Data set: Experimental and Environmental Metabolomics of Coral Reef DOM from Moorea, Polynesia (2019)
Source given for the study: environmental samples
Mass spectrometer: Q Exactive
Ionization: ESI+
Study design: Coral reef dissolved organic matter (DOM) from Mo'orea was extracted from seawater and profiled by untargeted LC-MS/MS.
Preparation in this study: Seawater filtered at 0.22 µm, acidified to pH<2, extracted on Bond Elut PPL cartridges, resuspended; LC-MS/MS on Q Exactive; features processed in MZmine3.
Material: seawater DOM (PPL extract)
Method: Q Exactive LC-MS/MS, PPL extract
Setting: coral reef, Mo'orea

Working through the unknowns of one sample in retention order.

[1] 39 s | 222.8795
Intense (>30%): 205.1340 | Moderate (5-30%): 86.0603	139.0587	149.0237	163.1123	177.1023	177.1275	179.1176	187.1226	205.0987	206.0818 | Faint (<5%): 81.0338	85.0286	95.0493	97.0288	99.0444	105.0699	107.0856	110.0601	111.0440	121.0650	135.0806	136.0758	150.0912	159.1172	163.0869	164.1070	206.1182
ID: Unknown.

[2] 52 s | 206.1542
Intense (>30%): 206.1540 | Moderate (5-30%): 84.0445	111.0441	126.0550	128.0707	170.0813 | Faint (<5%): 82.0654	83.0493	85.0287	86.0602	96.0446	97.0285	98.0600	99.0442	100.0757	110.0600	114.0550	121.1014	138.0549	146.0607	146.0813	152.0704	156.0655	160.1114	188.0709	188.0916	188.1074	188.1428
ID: Best ion formula, uncertain: C13H20NO+. This scan alone may not settle the call.

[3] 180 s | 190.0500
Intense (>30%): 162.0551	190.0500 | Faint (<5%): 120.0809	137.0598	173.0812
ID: [M+H]+ of C10H7NO3; best candidate, uncertain: Kynurenic acid, O=C(O)c1cc(=O)c2ccccc2[nH]1.
Fragment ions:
162.0551 C9H8NO2+ (CO lost)
190.0500 C10H8NO3+ (precursor)
Structure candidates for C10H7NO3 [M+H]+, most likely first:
63% Kynurenic acid, O=C(O)c1cc(=O)c2ccccc2[nH]1
6% 8-hydroxy-2-quinolinecarboxylic acid, O=C(O)c1ccc2cccc(O)c2n1
31% none of these

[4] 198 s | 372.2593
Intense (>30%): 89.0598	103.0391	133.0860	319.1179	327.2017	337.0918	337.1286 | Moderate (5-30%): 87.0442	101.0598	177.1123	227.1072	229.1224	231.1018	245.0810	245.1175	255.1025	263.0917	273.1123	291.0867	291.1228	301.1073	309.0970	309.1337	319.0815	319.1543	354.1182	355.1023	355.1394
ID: The ion is C16H38NO8+. This scan alone may not settle the call.

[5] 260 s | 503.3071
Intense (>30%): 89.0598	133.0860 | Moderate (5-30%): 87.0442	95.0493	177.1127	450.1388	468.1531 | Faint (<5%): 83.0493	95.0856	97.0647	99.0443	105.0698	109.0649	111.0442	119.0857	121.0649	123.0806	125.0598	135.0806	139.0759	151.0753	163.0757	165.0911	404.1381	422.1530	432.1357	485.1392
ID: Likely undecaethylene glycol, OCCOCCOCCOCCOCCOCCOCCOCCOCCOCCOCCO (C22H46O12, [M+H]+).
Fragment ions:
87.0442 C4H7O2+
89.0598 C4H9O2+ (*CCOCCO)
95.0493 C6H7O+
109.0649 C7H9O+
123.0806 C8H11O+
133.0860 C6H13O3+ (*CCOCCOCCO)
135.0806 C9H11O+
177.1127 C8H17O4+ (*CCOCCOCCOCCO)
Structure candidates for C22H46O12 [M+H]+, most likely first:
81% undecaethylene glycol, OCCOCCOCCOCCOCCOCCOCCOCCOCCOCCOCCO
19% none of these

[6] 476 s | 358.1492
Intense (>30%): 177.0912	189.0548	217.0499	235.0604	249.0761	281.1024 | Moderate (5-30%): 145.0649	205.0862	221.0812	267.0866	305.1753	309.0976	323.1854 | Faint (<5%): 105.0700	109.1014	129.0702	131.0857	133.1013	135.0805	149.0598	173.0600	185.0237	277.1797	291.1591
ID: Likely formula C16H20O8 ([M+NH4]+, ion C16H24NO8+).
Fragment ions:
105.0700 C8H9+
131.0857 C10H11+
133.1013 C10H13+
145.0649 C10H9O+
173.0600 C11H9O2+
177.0912 C11H13O2+
189.0548 C11H9O3+
205.0862 C12H13O3+
221.0812 C12H13O4+
249.0761 C13H13O5+
267.0866 C13H15O6+ (C3H9NO2 lost)
281.1024 C14H17O6+ (C2H7NO2 lost)
309.0976 C15H17O7+ (CH7NO lost)
Structure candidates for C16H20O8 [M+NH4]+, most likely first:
10% COC(=O)C1C2C=CC(C1C(=O)OC)C(C(=O)OC)C2C(=O)OC
90% none of these

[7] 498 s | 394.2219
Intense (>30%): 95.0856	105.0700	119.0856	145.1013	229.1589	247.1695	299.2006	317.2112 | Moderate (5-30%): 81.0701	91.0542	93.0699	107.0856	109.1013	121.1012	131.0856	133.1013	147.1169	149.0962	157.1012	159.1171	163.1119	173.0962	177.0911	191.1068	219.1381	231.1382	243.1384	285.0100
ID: Best ion formula, uncertain: C21H32NO6+.
Fragment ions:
81.0701 C6H9+
91.0542 C7H7+
93.0699 C7H9+
95.0856 C7H11+
105.0700 C8H9+
107.0856 C8H11+
109.1013 C8H13+
119.0856 C9H11+
121.1012 C9H13+
131.0856 C10H11+
133.1013 C10H13+
145.1013 C11H13+
147.1169 C11H15+
149.0962 C10H13O+
157.1012 C12H13+
159.1171 C12H15+
163.1119 C11H15O+
173.0962 C12H13O+
177.0911 C11H13O2+
191.1068 C12H15O2+
219.1381 C14H19O2+
229.1589 C16H21O+
231.1382 C15H19O2+
243.1384 C16H19O2+
247.1695 C16H23O2+
299.2006 C20H27O2+ (CH5NO4 lost)
317.2112 C20H29O3+ (CH3NO3 lost)

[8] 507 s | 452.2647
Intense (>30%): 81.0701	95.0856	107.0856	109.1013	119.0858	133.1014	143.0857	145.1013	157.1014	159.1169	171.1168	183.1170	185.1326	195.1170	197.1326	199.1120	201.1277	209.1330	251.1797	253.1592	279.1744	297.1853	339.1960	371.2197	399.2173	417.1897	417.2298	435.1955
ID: Likely formula C24H34O7 ([M+NH4]+, ion C24H38NO7+).
Fragment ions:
81.0701 C6H9+
95.0856 C7H11+
107.0856 C8H11+
109.1013 C8H13+
119.0858 C9H11+
133.1014 C10H13+
143.0857 C11H11+
145.1013 C11H13+
157.1014 C12H13+
159.1169 C12H15+
171.1168 C13H15+
183.1170 C14H15+
185.1326 C14H17+
195.1170 C15H15+
197.1326 C15H17+
199.1120 C14H15O+
201.1277 C14H17O+
209.1330 C16H17+
339.1960 C22H27O3+
399.2173 C24H31O5+ (2 H2O + NH3 lost)

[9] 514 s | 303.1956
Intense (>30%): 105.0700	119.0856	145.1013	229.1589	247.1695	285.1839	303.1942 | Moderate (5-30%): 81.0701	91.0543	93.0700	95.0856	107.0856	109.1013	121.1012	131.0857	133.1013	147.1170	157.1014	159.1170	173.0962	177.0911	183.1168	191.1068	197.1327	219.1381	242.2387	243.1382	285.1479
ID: The ion is C19H27O3+.
Fragment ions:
81.0701 C6H9+
91.0543 C7H7+
93.0700 C7H9+
95.0856 C7H11+
105.0700 C8H9+
107.0856 C8H11+
109.1013 C8H13+
119.0856 C9H11+
121.1012 C9H13+
131.0857 C10H11+
133.1013 C10H13+
145.1013 C11H13+
147.1170 C11H15+
157.1014 C12H13+
159.1170 C12H15+
173.0962 C12H13O+
177.0911 C11H13O2+
183.1168 C14H15+
191.1068 C12H15O2+
197.1327 C15H17+
219.1381 C14H19O2+ (C5H8O lost)
229.1589 C16H21O+ (C3H6O2 lost)
243.1382 C16H19O2+ (C3H8O lost)
247.1695 C16H23O2+ (C3H4O lost)
303.1942 C19H27O3+ (precursor)

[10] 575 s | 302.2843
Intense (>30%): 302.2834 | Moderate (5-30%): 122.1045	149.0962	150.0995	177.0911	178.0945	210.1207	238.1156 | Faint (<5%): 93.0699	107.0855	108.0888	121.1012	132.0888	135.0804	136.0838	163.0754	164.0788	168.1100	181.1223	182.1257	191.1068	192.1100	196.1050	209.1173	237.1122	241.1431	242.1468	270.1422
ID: Best ion formula, uncertain: C21H36N+. This scan alone may not settle the call.

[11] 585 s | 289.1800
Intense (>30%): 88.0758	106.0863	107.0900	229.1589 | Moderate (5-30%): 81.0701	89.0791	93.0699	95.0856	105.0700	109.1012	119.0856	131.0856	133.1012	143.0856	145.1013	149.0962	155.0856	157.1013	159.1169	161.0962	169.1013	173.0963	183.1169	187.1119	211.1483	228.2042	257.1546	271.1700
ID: Best ion formula, uncertain: C18H25O3+.

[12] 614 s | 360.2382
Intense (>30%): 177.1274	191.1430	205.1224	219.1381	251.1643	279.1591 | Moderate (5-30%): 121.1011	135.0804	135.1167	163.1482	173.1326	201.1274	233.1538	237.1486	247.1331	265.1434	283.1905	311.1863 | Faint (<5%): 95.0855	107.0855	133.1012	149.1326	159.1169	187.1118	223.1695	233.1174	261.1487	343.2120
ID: Likely formula C18H30O6 ([M+NH4]+, ion C18H34NO6+).
Fragment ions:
107.0855 C8H11+
121.1011 C9H13+
133.1012 C10H13+
135.0804 C9H11O+
135.1167 C10H15+
149.1326 C11H17+
159.1169 C12H15+
163.1482 C12H19+
173.1326 C13H17+
177.1274 C12H17O+
191.1430 C13H19O+
223.1695 C14H23O2+
233.1538 C15H21O2+
247.1331 C15H19O3+
251.1643 C15H23O3+
265.1434 C15H21O4+ (C3H13NO2 lost)
279.1591 C16H23O4+ (C2H11NO2 lost)
283.1905 C16H27O4+ (C2H7NO2 lost)
311.1863 C17H27O5+ (CH7NO lost)
343.2120 C18H31O6+ (NH3 lost)

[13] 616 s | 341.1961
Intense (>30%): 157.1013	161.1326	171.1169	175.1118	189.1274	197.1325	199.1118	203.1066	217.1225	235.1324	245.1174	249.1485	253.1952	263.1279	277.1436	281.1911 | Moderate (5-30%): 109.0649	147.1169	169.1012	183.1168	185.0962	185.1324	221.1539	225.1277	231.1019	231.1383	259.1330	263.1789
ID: Best ion formula, uncertain: C18H29O6+. Another ion of the same compound would help confirm this.
Fragment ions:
109.0649 C7H9O+
147.1169 C11H15+
157.1013 C12H13+
161.1326 C12H17+
169.1012 C13H13+
171.1169 C13H15+
175.1118 C12H15O+
183.1168 C14H15+
185.0962 C13H13O+
185.1324 C14H17+
189.1274 C13H17O+
197.1325 C15H17+
221.1539 C14H21O2+
225.1277 C16H17O+
231.1383 C15H19O2+
235.1324 C14H19O3+
245.1174 C15H17O3+ (C3H12O3 lost)
249.1485 C15H21O3+ (C3H8O3 lost)
259.1330 C16H19O3+ (C2H10O3 lost)
263.1279 C15H19O4+ (C3H10O2 lost)
277.1436 C16H21O4+ (C2H8O2 lost)

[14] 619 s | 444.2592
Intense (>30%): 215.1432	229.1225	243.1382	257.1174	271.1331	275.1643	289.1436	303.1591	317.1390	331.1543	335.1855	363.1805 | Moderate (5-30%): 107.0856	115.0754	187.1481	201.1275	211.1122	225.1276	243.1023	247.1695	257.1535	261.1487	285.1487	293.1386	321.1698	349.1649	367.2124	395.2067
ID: Likely formula C22H34O8 ([M+NH4]+, ion C22H38NO8+).
Fragment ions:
107.0856 C8H11+
115.0754 C6H11O2+
187.1481 C14H19+
201.1275 C14H17O+
211.1122 C15H15O+
215.1432 C15H19O+
225.1276 C16H17O+
229.1225 C15H17O2+
243.1023 C15H15O3+
243.1382 C16H19O2+
247.1695 C16H23O2+
331.1543 C19H23O5+
335.1855 C19H27O5+
349.1649 C19H25O6+ (C3H13NO2 lost)
363.1805 C20H27O6+ (C2H11NO2 lost)
367.2124 C20H31O6+ (C2H7NO2 lost)
395.2067 C21H31O7+ (CH7NO lost)

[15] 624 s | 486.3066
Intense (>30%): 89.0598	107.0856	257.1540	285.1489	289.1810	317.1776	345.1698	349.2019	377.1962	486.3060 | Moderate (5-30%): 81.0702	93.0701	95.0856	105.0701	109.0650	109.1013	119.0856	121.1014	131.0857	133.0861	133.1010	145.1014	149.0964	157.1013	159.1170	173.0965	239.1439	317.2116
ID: Likely formula C25H40O8 ([M+NH4]+, ion C25H44NO8+). This scan alone may not settle the call.
Fragment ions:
81.0702 C6H9+
89.0598 C4H9O2+
93.0701 C7H9+
95.0856 C7H11+
105.0701 C8H9+
107.0856 C8H11+
109.0650 C7H9O+
109.1013 C8H13+
119.0856 C9H11+
121.1014 C9H13+
131.0857 C10H11+
133.0861 C6H13O3+
133.1010 C10H13+
145.1014 C11H13+
149.0964 C10H13O+
157.1013 C12H13+
159.1170 C12H15+
173.0965 C12H13O+
239.1439 C17H19O+
257.1540 C17H21O2+
486.3060 C25H44NO8+ (precursor)
